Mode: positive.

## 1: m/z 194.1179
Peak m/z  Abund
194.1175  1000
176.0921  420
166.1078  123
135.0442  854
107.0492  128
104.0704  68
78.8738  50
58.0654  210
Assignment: [M]+ of C11H16NO2; best candidate, uncertain: (4-carboxyphenyl)methyl-trimethylazanium, C[N+](C)(C)Cc1ccc(C(=O)O)cc1. (p = 0.54). Observed at 2.7 min.
Peak assignments: 194.1175 = C11H16NO2+ precursor; 135.0442 = C8H7O2+ (loss of C3H9N); 107.0492 = C7H7O+ (loss of C4H9NO); 104.0704 = C4H10NO2+ (loss of C7H6); 58.0654 = C3H8N+
Ranked candidates for C11H16NO2 [M]+: (4-carboxyphenyl)methyl-trimethylazanium, C[N+](C)(C)Cc1ccc(C(=O)O)cc1: 0.54; (3-carboxyphenyl)methyl-trimethylazanium, C[N+](C)(C)Cc1cccc(C(=O)O)c1: 0.06; other: 0.40

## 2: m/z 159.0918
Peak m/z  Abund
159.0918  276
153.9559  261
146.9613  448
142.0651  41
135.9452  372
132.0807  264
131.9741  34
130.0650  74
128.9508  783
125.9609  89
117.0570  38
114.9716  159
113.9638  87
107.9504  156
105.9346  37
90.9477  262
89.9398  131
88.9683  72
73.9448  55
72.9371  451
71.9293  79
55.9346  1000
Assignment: Likely inorganic or metal-containing ion. (p = 0.80). Observed at 2.7 min.

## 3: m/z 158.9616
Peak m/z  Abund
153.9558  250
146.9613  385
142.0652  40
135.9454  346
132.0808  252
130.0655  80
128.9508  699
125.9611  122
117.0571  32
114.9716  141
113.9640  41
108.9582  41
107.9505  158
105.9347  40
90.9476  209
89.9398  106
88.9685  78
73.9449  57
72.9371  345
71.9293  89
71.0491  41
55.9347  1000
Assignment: Likely inorganic or metal-containing ion. (p = 0.80). Observed at 2.8 min.

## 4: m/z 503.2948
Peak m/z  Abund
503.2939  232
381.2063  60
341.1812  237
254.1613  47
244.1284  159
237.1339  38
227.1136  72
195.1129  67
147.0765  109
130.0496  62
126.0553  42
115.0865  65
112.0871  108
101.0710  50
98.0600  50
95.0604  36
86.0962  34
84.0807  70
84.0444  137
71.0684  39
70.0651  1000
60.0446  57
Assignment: Likely formula C20H38N8O7 ([M+H]+, ion C20H39N8O7+). This scan alone may not settle the call. (p = 0.79). Observed at 2.8 min.
Peak assignments: 503.2939 = C20H39N8O7+ precursor; 341.1812 = C15H25N4O5+; 254.1613 = C11H20N5O2+; 244.1284 = C10H18N3O4+; 227.1136 = C9H15N4O3+; 195.1129 = C10H15N2O2+; 147.0765 = C5H11N2O3+; 130.0496 = C5H8NO3+; 126.0553 = C6H8NO2+; 115.0865 = C5H11N2O+; 112.0871 = C5H10N3+; 101.0710 = C4H9N2O+; 98.0600 = C5H8NO+; 84.0807 = C5H10N+; 84.0444 = C4H6NO+; 70.0651 = C4H8N+; 60.0446 = C2H6NO+

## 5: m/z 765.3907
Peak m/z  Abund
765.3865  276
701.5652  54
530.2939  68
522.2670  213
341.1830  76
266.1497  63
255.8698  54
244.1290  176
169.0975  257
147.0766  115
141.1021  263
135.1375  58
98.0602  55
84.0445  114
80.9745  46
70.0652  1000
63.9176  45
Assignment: Likely formula C33H52N10O11 ([M+H]+, ion C33H53N10O11+). (p = 0.74). Observed at 2.8 min.
Peak assignments: 765.3865 = C33H53N10O11+ precursor; 530.2939 = C22H40N7O8+; 341.1830 = C16H21N8O+; 266.1497 = C13H20N3O3+; 244.1290 = C10H18N3O4+; 169.0975 = C8H13N2O2+; 147.0766 = C5H11N2O3+; 141.1021 = C7H13N2O+; 98.0602 = C5H8NO+; 84.0445 = C4H6NO+; 70.0652 = C4H8N+
Ranked candidates for C33H52N10O11 [M+H]+: CC(N)C(=O)N1CCCC1C(=O)N1CCCC1C(=O)NC(C)C(=O)NCC(=O)NC(CCC(N)=O)C(=O)N1CCCC1C(=O)NC(CCC(N)=O)C(=O)O (in silico): 0.11; other: 0.89

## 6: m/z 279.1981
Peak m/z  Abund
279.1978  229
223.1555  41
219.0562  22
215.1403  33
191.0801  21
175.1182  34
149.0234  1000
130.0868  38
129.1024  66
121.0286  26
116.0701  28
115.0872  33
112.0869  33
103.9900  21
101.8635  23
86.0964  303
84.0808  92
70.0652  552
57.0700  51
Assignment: Fragments with one fitting formula: 70.0652 C4H8N+, 57.0700 C4H9+. Often a marker: 70.0652 (proline immonium); isomers are possible. Observed at 2.8 min.

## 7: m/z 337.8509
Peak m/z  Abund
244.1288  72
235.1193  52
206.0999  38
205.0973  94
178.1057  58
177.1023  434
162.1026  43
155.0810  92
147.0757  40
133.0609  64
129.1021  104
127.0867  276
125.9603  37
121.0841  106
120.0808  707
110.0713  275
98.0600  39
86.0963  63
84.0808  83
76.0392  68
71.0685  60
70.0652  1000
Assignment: Fragments with one fitting formula: 129.1021 C6H13N2O+, 127.0867 C6H11N2O+, 120.0808 C8H10N+, 110.0713 C5H8N3+, 86.0963 C5H12N+, 84.0808 C5H10N+, 76.0392 C2H6NO2+, 70.0652 C4H8N+. Often a marker: 120.0808 (phenylalanine immonium), 110.0713 (histidine immonium), 70.0652 (proline immonium); isomers are possible. Observed at 2.8 min.

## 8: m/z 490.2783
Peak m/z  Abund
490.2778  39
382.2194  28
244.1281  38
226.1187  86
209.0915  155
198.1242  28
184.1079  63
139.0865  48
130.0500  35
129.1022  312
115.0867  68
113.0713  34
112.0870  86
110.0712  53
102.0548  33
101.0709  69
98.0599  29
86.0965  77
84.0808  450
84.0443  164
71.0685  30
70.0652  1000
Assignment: Fragments with one fitting formula: 129.1022 C6H13N2O+, 115.0867 C5H11N2O+, 112.0870 C5H10N3+, 110.0712 C5H8N3+, 101.0709 C4H9N2O+, 86.0965 C5H12N+, 84.0808 C5H10N+, 84.0443 C4H6NO+, 70.0652 C4H8N+. Often a marker: 84.0808 (lysine or pipecolate immonium), 84.0443 (glutamate or glutamine fragment), 70.0652 (proline immonium); isomers are possible. Observed at 2.9 min.

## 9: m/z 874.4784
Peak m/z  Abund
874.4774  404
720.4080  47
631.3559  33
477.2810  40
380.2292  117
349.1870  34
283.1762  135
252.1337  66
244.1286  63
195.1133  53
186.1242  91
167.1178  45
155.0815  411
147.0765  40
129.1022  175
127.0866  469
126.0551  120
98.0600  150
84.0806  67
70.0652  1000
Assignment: Likely formula C40H63N11O11 ([M+H]+, ion C40H64N11O11+). (p = 0.86). Observed at 2.9 min.
Peak assignments: 874.4774 = C40H64N11O11+ precursor; 380.2292 = C18H30N5O4+; 283.1762 = C13H23N4O3+; 252.1337 = C12H18N3O3+; 244.1286 = C10H18N3O4+; 195.1133 = C10H15N2O2+; 186.1242 = C8H16N3O2+; 167.1178 = C9H15N2O+; 155.0815 = C7H11N2O2+; 147.0765 = C5H11N2O3+; 129.1022 = C6H13N2O+; 127.0866 = C6H11N2O+; 126.0551 = C6H8NO2+; 98.0600 = C5H8NO+; 84.0806 = C5H10N+; 70.0652 = C4H8N+
Ranked candidates for C40H63N11O11 [M+H]+: NCCCCC(NC(=O)CNC(=O)C1CCCN1C(=O)C1CCCN1C(=O)C1CCCN1C(=O)C1CCCN1C(=O)CN)C(=O)N1CCCC1C(=O)NC(CCC(N)=O)C(=O)O (in silico): 0.14; other: 0.86

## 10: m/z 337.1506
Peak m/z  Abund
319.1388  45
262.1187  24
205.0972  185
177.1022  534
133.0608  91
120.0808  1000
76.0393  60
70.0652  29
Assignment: Tentatively NCC(=O)NC(Cc1ccccc1)C(=O)NCC(=O)NCC(=O)O or a related isomer (C15H20N4O5, [M+H]+). (p = 0.68). Observed at 2.9 min.
Peak assignments: 205.0972 = C11H13N2O2+; 177.1022 = C10H13N2O+; 133.0608 = C4H9N2O3+; 120.0808 = C8H10N+; 76.0393 = C2H6NO2+
Ranked candidates for C15H20N4O5 [M+H]+: NCC(=O)NC(Cc1ccccc1)C(=O)NCC(=O)NCC(=O)O: 0.68; other: 0.32

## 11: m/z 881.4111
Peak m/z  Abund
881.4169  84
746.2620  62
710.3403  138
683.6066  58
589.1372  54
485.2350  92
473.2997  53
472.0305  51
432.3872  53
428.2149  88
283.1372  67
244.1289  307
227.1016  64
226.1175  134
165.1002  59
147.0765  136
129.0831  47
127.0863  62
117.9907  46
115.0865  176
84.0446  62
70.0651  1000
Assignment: Likely formula C36H56N12O14 ([M+H]+, ion C36H57N12O14+). (p = 0.78). Observed at 2.9 min.
Peak assignments: 881.4169 = C36H57N12O14+ precursor; 710.3403 = C34H46N8O9+•; 244.1289 = C10H18N3O4+; 226.1175 = C8H14N6O2+•; 147.0765 = C5H11N2O3+; 127.0863 = C6H11N2O+; 115.0865 = C5H11N2O+; 84.0446 = C4H6NO+; 70.0651 = C4H8N+

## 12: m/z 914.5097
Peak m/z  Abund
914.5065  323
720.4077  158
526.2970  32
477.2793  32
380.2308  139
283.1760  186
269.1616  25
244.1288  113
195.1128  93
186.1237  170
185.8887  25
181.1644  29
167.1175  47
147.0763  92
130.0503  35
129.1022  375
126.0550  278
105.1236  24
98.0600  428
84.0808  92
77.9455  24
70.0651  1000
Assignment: Ion formula probably C43H68N11O11+. (p = 0.54). Observed at 3.0 min.
Peak assignments: 914.5065 = C43H68N11O11+ precursor; 380.2308 = C19H26N9+; 244.1288 = C10H18N3O4+; 195.1128 = C10H15N2O2+; 186.1237 = C8H16N3O2+; 167.1175 = C9H15N2O+; 147.0763 = C5H11N2O3+; 129.1022 = C6H13N2O+; 126.0550 = C6H8NO2+; 98.0600 = C5H8NO+; 84.0808 = C5H10N+; 70.0651 = C4H8N+

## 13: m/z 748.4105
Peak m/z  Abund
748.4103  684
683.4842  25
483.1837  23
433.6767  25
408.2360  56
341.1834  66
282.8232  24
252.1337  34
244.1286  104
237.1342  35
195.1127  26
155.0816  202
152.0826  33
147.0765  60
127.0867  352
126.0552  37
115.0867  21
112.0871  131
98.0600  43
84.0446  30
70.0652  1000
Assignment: Likely formula C33H53N11O9 ([M+H]+, ion C33H54N11O9+). Likely class: Polypeptides. (p = 0.90). Observed at 3.1 min.
Peak assignments: 748.4103 = C33H54N11O9+ precursor; 408.2360 = C18H30N7O4+; 341.1834 = C16H21N8O+; 244.1286 = C10H18N3O4+; 155.0816 = C7H11N2O2+; 147.0765 = C5H11N2O3+; 127.0867 = C6H11N2O+; 112.0871 = C5H10N3+; 98.0600 = C5H8NO+; 70.0652 = C4H8N+
Ranked candidates for C33H53N11O9 [M+H]+: NCC(=O)N1CCCC1C(=O)N1CCCC1C(=O)NC(CCCN=C(N)N)C(=O)N1CCCC1C(=O)N1CCCC1C(=O)NC(CCC(N)=O)C(=O)O (in silico): 0.17; other: 0.83

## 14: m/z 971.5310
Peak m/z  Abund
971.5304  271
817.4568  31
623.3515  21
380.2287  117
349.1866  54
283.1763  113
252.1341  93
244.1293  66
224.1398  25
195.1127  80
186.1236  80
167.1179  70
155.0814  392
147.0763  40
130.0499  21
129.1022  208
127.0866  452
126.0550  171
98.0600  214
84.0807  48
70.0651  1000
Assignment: Ion formula probably C45H71N12O12+. Likely class: Polypeptides. (p = 0.70). Observed at 3.1 min.
Peak assignments: 971.5304 = C45H71N12O12+ precursor; 283.1763 = C13H23N4O3+; 252.1341 = C12H18N3O3+; 244.1293 = C10H18N3O4+; 195.1127 = C10H15N2O2+; 186.1236 = C8H16N3O2+; 167.1179 = C9H15N2O+; 155.0814 = C7H11N2O2+; 147.0763 = C5H11N2O3+; 129.1022 = C6H13N2O+; 127.0866 = C6H11N2O+; 126.0550 = C6H8NO2+; 98.0600 = C5H8NO+; 84.0807 = C5H10N+; 70.0651 = C4H8N+
Ranked candidates for C45H70N12O12 [M+H]+: NCCCCC(NC(=O)CNC(=O)C1CCCN1C(=O)C1CCCN1C(=O)C1CCCN1C(=O)C1CCCN1C(=O)C1CCCN1C(=O)CN)C(=O)N1CCCC1C(=O)NC(CCC(N)=O)C(=O)O (in silico): 0.11; other: 0.89

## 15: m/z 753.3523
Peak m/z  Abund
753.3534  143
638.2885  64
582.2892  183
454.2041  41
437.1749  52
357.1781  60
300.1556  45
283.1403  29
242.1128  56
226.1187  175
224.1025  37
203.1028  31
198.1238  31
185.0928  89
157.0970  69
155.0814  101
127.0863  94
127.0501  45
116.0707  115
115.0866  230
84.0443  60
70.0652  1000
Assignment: Fragments with one fitting formula: 157.0970 C7H13N2O2+, 155.0814 C7H11N2O2+, 127.0863 C6H11N2O+, 116.0707 C5H10NO2+, 115.0866 C5H11N2O+, 84.0443 C4H6NO+, 70.0652 C4H8N+. Often a marker: 70.0652 (proline immonium); isomers are possible. Observed at 3.1 min.

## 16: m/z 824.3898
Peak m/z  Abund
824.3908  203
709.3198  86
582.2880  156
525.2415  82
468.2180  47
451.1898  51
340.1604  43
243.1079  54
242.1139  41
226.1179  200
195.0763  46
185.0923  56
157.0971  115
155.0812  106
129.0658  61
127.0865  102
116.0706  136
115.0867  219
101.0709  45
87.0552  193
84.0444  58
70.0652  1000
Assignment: Fragments with one fitting formula: 157.0971 C7H13N2O2+, 155.0812 C7H11N2O2+, 129.0658 C5H9N2O2+, 127.0865 C6H11N2O+, 116.0706 C5H10NO2+, 115.0867 C5H11N2O+, 87.0552 C3H7N2O+, 84.0444 C4H6NO+, 70.0652 C4H8N+. Often a marker: 70.0652 (proline immonium); isomers are possible. Observed at 3.1 min.

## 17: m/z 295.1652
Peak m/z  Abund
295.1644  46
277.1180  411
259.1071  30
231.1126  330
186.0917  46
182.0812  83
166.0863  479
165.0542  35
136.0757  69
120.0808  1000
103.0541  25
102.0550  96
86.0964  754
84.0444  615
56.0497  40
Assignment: Likely formula C15H22N2O4 ([M+H]+, ion C15H23N2O4+). Likely class: Carboxylic acids and derivatives. (p = 0.97). Observed at 3.1 min.
Peak assignments: 295.1644 = C15H23N2O4+ precursor; 231.1126 = C13H15N2O2+ (loss of C2H8O2); 186.0917 = C12H12NO+; 182.0812 = C9H12NO3+; 166.0863 = C9H12NO2+; 136.0757 = C8H10NO+; 120.0808 = C8H10N+; 102.0550 = C4H8NO2+; 86.0964 = C5H12N+; 84.0444 = C4H6NO+
Ranked candidates for C15H22N2O4 [M+H]+: H-Leu-Tyr-OH, CC(C)CC(N)C(=O)NC(Cc1ccc(O)cc1)C(=O)O: 0.19; Ile-Tyr, CCC(C)C(N)C(=O)NC(Cc1ccc(O)cc1)C(=O)O: 0.06; other: 0.75

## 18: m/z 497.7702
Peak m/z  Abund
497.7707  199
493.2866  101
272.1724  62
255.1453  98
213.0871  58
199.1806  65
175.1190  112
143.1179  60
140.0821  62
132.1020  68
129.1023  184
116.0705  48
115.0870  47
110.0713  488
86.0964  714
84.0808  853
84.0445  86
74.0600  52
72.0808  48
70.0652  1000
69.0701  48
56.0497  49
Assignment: Fragments with one fitting formula: 143.1179 C7H15N2O+, 140.0821 C6H10N3O+, 132.1020 C6H14NO2+, 129.1023 C6H13N2O+, 110.0713 C5H8N3+, 86.0964 C5H12N+, 84.0808 C5H10N+, 84.0445 C4H6NO+, 74.0600 C3H8NO+, 70.0652 C4H8N+. Often a marker: 110.0713 (histidine immonium), 86.0964 (leucine or isoleucine immonium), 84.0808 (lysine or pipecolate immonium); isomers are possible. Observed at 3.2 min.

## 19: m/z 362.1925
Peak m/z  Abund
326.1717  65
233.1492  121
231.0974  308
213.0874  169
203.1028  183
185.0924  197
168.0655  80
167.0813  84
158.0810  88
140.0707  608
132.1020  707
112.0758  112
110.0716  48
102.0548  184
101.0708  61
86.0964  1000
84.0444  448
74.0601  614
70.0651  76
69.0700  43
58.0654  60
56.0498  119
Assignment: Tentatively Thr-Glu-Ile, CCC(C)C(NC(=O)C(CCC(=O)O)NC(=O)C(N)C(C)O)C(=O)O or a related isomer (C15H27N3O7, [M+H]+). Likely class: Polypeptides. (p = 0.51). Observed at 3.2 min.
Peak assignments: 326.1717 = C15H24N3O5+ (loss of 2 H2O); 233.1492 = C10H21N2O4+; 231.0974 = C9H15N2O5+; 213.0874 = C9H13N2O4+; 203.1028 = C8H15N2O4+; 185.0924 = C8H13N2O3+; 168.0655 = C8H10NO3+; 167.0813 = C8H11N2O2+; 158.0810 = C7H12NO3+; 140.0707 = C7H10NO2+; 132.1020 = C6H14NO2+; 112.0758 = C6H10NO+; 110.0716 = C5H8N3+; 102.0548 = C4H8NO2+; 101.0708 = C4H9N2O+; 86.0964 = C5H12N+; 84.0444 = C4H6NO+; 74.0601 = C3H8NO+; 70.0651 = C4H8N+; 69.0700 = C5H9+; 58.0654 = C3H8N+; 56.0498 = C3H6N+
Ranked candidates for C15H27N3O7 [M+H]+: Thr-Glu-Leu, CC(C)CC(NC(=O)C(CCC(=O)O)NC(=O)C(N)C(C)O)C(=O)O: 0.25; Thr-Glu-Ile, CCC(C)C(NC(=O)C(CCC(=O)O)NC(=O)C(N)C(C)O)C(=O)O: 0.09; other: 0.66

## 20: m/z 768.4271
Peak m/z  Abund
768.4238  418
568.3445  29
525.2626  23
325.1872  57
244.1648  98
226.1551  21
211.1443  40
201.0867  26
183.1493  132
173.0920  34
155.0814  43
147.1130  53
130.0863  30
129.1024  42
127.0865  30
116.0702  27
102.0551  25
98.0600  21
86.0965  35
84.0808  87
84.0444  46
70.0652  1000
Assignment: Tentatively CC(C)CC(NC(=O)C1CCCN1C(=O)C(C)NC(=O)C(N)CCC(=O)O)C(=O)NC(CC(N)=O)C(=O)N1CCCC1C(=O)NC(CCCCN)C(=O)O or a related isomer (C34H57N9O11, [M+H]+). (p = 0.51). Observed at 3.2 min.
Peak assignments: 768.4238 = C34H58N9O11+ precursor; 325.1872 = C15H25N4O4+; 244.1648 = C11H22N3O3+; 183.1493 = C10H19N2O+; 155.0814 = C7H11N2O2+; 147.1130 = C6H15N2O2+; 129.1024 = C6H13N2O+; 84.0808 = C5H10N+; 84.0444 = C4H6NO+; 70.0652 = C4H8N+
Ranked candidates for C34H57N9O11 [M+H]+: CC(C)CC(NC(=O)C1CCCN1C(=O)C(C)NC(=O)C(N)CCC(=O)O)C(=O)NC(CC(N)=O)C(=O)N1CCCC1C(=O)NC(CCCCN)C(=O)O: 0.21; other: 0.79

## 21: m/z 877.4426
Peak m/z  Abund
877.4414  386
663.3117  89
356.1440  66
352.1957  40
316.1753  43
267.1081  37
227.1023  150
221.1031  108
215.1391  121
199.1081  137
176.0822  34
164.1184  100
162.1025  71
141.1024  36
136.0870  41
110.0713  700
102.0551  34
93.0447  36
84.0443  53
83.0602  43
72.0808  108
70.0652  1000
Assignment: Fragments with one fitting formula: 164.1184 C9H14N3+, 162.1025 C9H12N3+, 110.0713 C5H8N3+, 84.0443 C4H6NO+, 72.0808 C4H10N+, 70.0652 C4H8N+. Often a marker: 110.0713 (histidine immonium), 70.0652 (proline immonium); isomers are possible. Observed at 3.2 min.

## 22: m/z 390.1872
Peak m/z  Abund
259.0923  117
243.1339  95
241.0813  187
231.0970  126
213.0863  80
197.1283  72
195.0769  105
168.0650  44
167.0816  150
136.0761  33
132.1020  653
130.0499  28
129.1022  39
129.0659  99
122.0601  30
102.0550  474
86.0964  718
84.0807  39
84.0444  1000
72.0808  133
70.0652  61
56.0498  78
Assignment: Tentatively Glu-Glu-Leu, CC(C)CC(NC(=O)C(CCC(=O)O)NC(=O)C(N)CCC(=O)O)C(=O)O or a related isomer (C16H27N3O8, [M+H]+). (p = 0.52). Observed at 3.2 min.
Peak assignments: 259.0923 = C10H15N2O6+; 243.1339 = C11H19N2O4+; 241.0813 = C10H13N2O5+; 231.0970 = C9H15N2O5+; 213.0863 = C9H13N2O4+; 197.1283 = C10H17N2O2+; 195.0769 = C9H11N2O3+; 168.0650 = C8H10NO3+; 167.0816 = C8H11N2O2+; 132.1020 = C6H14NO2+; 129.0659 = C5H9N2O2+; 102.0550 = C4H8NO2+; 86.0964 = C5H12N+; 84.0444 = C4H6NO+; 72.0808 = C4H10N+; 70.0652 = C4H8N+; 56.0498 = C3H6N+
Ranked candidates for C16H27N3O8 [M+H]+: Glu-Glu-Leu, CC(C)CC(NC(=O)C(CCC(=O)O)NC(=O)C(N)CCC(=O)O)C(=O)O: 0.34; Glu-Glu-Ile, CCC(C)C(NC(=O)C(CCC(=O)O)NC(=O)C(N)CCC(=O)O)C(=O)O: 0.10; other: 0.56

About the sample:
Species: Homo sapiens
Mass spectrometer: Q Exactive
Treatment: after Trikafta
Clinical group: cystic fibrosis
Study: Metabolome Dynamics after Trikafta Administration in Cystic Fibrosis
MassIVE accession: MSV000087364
